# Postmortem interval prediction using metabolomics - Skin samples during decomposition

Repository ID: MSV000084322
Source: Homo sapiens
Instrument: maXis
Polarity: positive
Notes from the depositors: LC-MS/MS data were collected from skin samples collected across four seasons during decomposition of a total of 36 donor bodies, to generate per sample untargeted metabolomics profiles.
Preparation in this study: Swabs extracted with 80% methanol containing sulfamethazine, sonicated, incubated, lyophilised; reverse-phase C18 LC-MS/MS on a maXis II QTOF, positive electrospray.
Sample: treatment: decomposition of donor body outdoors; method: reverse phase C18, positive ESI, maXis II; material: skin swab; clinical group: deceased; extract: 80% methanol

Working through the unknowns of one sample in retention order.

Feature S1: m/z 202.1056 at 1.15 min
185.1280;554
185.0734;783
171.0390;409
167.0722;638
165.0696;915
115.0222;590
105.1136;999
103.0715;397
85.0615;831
Best ion formula, uncertain: C9H16NO4+. This ion alone may not settle the call.

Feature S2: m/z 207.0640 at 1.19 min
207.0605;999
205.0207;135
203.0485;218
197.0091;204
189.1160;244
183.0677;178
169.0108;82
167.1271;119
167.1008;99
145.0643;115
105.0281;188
Best ion formula, uncertain: C9H12NaO4+. This scan alone may not settle the call. Some main peaks are unassigned, so the spectrum may be mixed.

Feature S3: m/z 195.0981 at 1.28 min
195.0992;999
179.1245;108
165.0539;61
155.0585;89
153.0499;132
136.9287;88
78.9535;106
Best ion formula, uncertain: C9H16NaO3+. This scan alone may not settle the call.

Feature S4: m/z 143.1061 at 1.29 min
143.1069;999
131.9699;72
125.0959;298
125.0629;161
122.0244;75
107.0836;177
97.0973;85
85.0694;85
Mass differences fit H2O to 125.0959. Ion formula C8H15O2+; adduct and structure open. This scan alone may not settle the call.

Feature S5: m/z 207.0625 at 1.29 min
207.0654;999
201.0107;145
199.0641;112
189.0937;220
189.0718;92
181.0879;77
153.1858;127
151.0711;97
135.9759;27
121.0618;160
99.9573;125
Mass differences fit C3H2O3 to 121.0618. Best ion formula, uncertain: C9H12NaO4+. This scan alone may not settle the call.

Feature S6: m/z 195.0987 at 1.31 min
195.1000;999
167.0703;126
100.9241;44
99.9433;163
Best ion formula, uncertain: C9H16NaO3+. This scan alone may not settle the call.

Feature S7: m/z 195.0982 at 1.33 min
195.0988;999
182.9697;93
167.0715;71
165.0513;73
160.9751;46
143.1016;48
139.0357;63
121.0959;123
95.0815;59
Mass differences fit C4H8 to 139.0357. Best ion formula, uncertain: C9H16NaO3+. This scan alone may not settle the call.

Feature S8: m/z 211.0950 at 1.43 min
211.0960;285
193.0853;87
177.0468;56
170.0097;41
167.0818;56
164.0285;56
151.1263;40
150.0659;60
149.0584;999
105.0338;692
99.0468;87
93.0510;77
Main product ions: 193.0853 C11H13O3+, 149.0584 C9H9O2+, 105.0338 C7H5O+. [M+H]+ of C11H14O4, probably 2-(2-Hydroxyethoxy)ethyl benzoate, O=C(OCCOCCO)c1ccccc1. Likely class: Benzene and substituted derivatives. Estimated probability 0.74.
Chance of each structure for C11H14O4 [M+H]+: 2-(2-Hydroxyethoxy)ethyl benzoate, O=C(OCCOCCO)c1ccccc1, p=74%; other, p=26%

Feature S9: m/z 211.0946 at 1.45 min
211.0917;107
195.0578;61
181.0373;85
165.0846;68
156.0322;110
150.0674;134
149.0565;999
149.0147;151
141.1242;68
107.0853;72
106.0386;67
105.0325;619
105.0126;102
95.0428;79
Ion formula C11H15O4+; adduct and structure open. This scan alone may not settle the call. Some main peaks are unassigned, so the spectrum may be mixed.

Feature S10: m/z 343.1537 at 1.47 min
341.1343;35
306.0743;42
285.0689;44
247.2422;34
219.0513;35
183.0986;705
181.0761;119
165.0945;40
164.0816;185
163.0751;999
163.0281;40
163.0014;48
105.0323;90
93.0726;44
Assigned ions: 163.0751 C10H11O2+, 105.0323 C7H5O+. [M+H]+ of C20H22O5, probably Di(propylene glycol) dibenzoate, CC(COCC(C)OC(=O)c1ccccc1)OC(=O)c1ccccc1. Estimated probability 0.83.
Chance of each structure for C20H22O5 [M+H]+: Di(propylene glycol) dibenzoate, CC(COCC(C)OC(=O)c1ccccc1)OC(=O)c1ccccc1, p=83%; 2-(2-benzoyloxypropoxy)propyl benzoate, CC(COC(=O)c1ccccc1)OCC(C)OC(=O)c1ccccc1, p=4%; other, p=13%

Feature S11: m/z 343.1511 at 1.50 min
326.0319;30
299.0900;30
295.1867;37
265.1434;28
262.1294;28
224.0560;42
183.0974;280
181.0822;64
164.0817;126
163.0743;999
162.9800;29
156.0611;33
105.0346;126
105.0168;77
Assigned ions: 163.0743 C10H11O2+, 105.0346 C7H5O+, 105.0168 C3H5O4+. [M+H]+ of C20H22O5; a weak lead is Di(propylene glycol) dibenzoate, CC(COCC(C)OC(=O)c1ccccc1)OC(=O)c1ccccc1 or something close to it. Estimated probability 0.59.
Chance of each structure for C20H22O5 [M+H]+: Di(propylene glycol) dibenzoate, CC(COCC(C)OC(=O)c1ccccc1)OC(=O)c1ccccc1, p=30%; 2-(2-benzoyloxypropoxy)propyl benzoate, CC(COC(=O)c1ccccc1)OCC(C)OC(=O)c1ccccc1, p=20%; 3-(3-benzoyloxypropoxy)propyl benzoate, O=C(OCCCOCCCOC(=O)c1ccccc1)c1ccccc1, p=10%; 3-(2-benzoyloxypropoxy)propyl benzoate, CC(COCCCOC(=O)c1ccccc1)OC(=O)c1ccccc1, p=4%; other, p=36%

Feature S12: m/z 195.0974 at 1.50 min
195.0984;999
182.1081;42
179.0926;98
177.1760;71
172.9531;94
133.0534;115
Best ion formula, uncertain: C9H16NaO3+. This ion alone may not settle the call.

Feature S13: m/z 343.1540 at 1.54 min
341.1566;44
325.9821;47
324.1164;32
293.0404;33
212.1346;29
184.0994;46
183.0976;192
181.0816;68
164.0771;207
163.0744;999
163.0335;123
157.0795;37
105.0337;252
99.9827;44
[M+H]+ of C20H22O5, probably Di(propylene glycol) dibenzoate, CC(COCC(C)OC(=O)c1ccccc1)OC(=O)c1ccccc1. This scan alone may not settle the call. Estimated probability 0.75.
Chance of each structure for C20H22O5 [M+H]+: Di(propylene glycol) dibenzoate, CC(COCC(C)OC(=O)c1ccccc1)OC(=O)c1ccccc1, p=75%; other, p=25%

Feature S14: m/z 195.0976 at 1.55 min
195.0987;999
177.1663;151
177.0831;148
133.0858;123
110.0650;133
Best ion formula, uncertain: C9H16NaO3+. This ion alone may not settle the call.

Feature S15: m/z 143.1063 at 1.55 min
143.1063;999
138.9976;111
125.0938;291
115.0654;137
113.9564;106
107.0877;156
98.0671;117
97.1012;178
Mass differences fit CH2O2 to 97.1012. C8H15O2+; most likely C8H14O2 as [M+H]+. No structure assigned.

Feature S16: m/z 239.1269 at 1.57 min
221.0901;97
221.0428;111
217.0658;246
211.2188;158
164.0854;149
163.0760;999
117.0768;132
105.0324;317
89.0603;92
C13H19O4+; most likely C13H18O4 as [M+H]+. No structure assigned. Likely class: Benzene and substituted derivatives. This scan alone may not settle the call. Estimated probability 0.93.
Chance of each structure for C13H18O4 [M+H]+: 1-(2-hydroxypropoxy)propan-2-yl benzoate, CC(O)COCC(C)OC(=O)c1ccccc1, p=17%; 1-(1-hydroxypropan-2-yloxy)propan-2-yl benzoate, CC(CO)OCC(C)OC(=O)c1ccccc1, p=8%; 2-(2-hydroxypropoxy)propyl benzoate, CC(O)COC(C)COC(=O)c1ccccc1, p=8%; 3-(3-hydroxypropoxy)propyl benzoate, O=C(OCCCOCCCO)c1ccccc1, p=5%; 2-(1-hydroxypropan-2-yloxy)propyl benzoate, CC(CO)OC(C)COC(=O)c1ccccc1, p=4%; other, p=58%

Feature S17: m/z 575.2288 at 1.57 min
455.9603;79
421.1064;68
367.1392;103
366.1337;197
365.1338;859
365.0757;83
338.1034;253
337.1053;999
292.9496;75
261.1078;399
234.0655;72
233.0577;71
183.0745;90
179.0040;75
Best ion formula, uncertain: C31H36NaO9+. This scan alone may not settle the call. Estimated probability 0.72.

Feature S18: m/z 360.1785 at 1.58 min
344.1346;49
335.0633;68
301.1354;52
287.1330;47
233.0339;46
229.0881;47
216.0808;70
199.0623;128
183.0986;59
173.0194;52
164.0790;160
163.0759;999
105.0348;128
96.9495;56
Main product ions: 163.0759 C10H11O2+, 105.0348 C7H5O+. Likely Di(propylene glycol) dibenzoate, CC(COCC(C)OC(=O)c1ccccc1)OC(=O)c1ccccc1 or a close isomer (C20H22O5, [M+NH4]+). Likely class: Benzene and substituted derivatives. Estimated probability 0.70.
Chance of each structure for C20H22O5 [M+NH4]+: Di(propylene glycol) dibenzoate, CC(COCC(C)OC(=O)c1ccccc1)OC(=O)c1ccccc1, p=46%; 2-(2-benzoyloxypropoxy)propyl benzoate, CC(COC(=O)c1ccccc1)OCC(C)OC(=O)c1ccccc1, p=19%; 2-(1-benzoyloxypropan-2-yloxy)propyl benzoate, CC(COC(=O)c1ccccc1)OC(C)COC(=O)c1ccccc1, p=9%; 3-(3-benzoyloxypropoxy)propyl benzoate, O=C(OCCCOCCCOC(=O)c1ccccc1)c1ccccc1, p=6%; other, p=20%

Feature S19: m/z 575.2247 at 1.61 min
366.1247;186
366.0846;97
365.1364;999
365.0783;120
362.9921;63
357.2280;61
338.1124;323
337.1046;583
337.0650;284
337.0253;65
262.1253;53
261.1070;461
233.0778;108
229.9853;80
C31H36NaO9+; most likely C31H36O9 as [M+Na]+. No structure assigned. This scan alone may not settle the call. Estimated probability 0.71.

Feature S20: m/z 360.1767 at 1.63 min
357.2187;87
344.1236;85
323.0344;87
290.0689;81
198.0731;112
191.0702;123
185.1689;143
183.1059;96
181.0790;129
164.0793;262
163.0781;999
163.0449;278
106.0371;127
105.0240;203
Best ion formula, uncertain: C20H26NO5+. This scan alone may not settle the call. Some main peaks are unassigned, so the spectrum may be mixed.

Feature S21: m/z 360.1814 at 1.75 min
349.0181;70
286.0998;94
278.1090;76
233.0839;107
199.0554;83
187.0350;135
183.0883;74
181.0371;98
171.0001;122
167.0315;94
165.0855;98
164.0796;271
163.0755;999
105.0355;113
Best ion formula, uncertain: C20H26NO5+. This scan alone may not settle the call. Estimated probability 0.87.

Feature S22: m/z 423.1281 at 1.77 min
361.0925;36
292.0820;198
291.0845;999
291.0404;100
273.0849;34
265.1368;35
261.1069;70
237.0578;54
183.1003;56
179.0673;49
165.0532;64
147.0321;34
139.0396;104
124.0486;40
Mass differences fit C5H8O4 to 291.0845. Peaks explained: 291.0845 C15H15O6+, 139.0396 C7H7O3+. C20H23O10+; most likely C20H22O10 as [M+H]+. No structure assigned. Estimated probability 0.79.
Chance of each structure for C20H22O10 [M+H]+: OCC1OC(Oc2cc(O)c3c(c2)OC(c2ccc(O)c(O)c2)C(O)C3)C(O)C1O, p=4%; Oc1ccc(C2Oc3cc(OC4OCC(O)C(O)C4O)cc(O)c3CC2O)cc1O, p=4%; Oc1cc(OC2OCC(O)C(O)C2O)c2c(c1)OC(c1ccc(O)c(O)c1)C(O)C2, p=3%; other, p=89%

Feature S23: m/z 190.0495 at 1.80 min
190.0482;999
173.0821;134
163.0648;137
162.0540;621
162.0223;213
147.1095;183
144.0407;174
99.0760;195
Mass differences fit CO to 162.0540. Best ion formula, uncertain: C10H8NO3+.

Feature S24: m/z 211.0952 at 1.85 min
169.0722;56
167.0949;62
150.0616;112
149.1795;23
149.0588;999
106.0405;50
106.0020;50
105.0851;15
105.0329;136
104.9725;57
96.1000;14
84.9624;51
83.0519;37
[M+H]+ of C11H14O4, probably 2-(2-Hydroxyethoxy)ethyl benzoate, O=C(OCCOCCO)c1ccccc1. Likely class: Benzene and substituted derivatives. This scan alone may not settle the call. Estimated probability 0.76.
Chance of each structure for C11H14O4 [M+H]+: 2-(2-Hydroxyethoxy)ethyl benzoate, O=C(OCCOCCO)c1ccccc1, p=76%; other, p=24%

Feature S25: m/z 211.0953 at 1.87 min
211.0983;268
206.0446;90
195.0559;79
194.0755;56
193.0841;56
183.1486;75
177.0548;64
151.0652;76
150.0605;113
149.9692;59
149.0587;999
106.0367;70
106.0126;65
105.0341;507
[M+H]+ of C11H14O4, probably 2-(2-Hydroxyethoxy)ethyl benzoate, O=C(OCCOCCO)c1ccccc1. Likely class: Benzene and substituted derivatives. This scan alone may not settle the call. Estimated probability 0.76.
Chance of each structure for C11H14O4 [M+H]+: 2-(2-Hydroxyethoxy)ethyl benzoate, O=C(OCCOCCO)c1ccccc1, p=76%; other, p=24%

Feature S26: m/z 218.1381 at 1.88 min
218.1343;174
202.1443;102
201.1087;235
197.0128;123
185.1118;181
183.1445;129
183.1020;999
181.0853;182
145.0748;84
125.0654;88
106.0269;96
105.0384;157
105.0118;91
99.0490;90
Mass differences fit H2O + NH3 to 183.1020. Best ion formula, uncertain: C10H20NO4+.

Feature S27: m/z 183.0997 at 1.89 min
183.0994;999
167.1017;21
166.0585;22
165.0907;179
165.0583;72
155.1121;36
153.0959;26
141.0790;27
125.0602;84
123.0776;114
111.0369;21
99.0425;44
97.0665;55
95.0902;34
Mass differences fit H2O to 165.0907. Ion formula C10H15O3+; adduct and structure open. Possibly formed in the source.

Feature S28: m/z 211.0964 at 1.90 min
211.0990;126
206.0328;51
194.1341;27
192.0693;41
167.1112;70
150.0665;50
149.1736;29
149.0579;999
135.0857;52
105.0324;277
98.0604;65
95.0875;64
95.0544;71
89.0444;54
Ion formula C11H15O4+; adduct and structure open. This scan alone may not settle the call. Some main peaks are unassigned, so the spectrum may be mixed.

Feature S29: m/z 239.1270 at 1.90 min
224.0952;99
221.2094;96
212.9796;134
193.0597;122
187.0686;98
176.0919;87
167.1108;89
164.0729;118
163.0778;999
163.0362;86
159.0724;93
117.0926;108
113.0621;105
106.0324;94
Ion formula C13H19O4+; adduct and structure open. This scan alone may not settle the call. Some main peaks are unassigned, so the spectrum may be mixed.
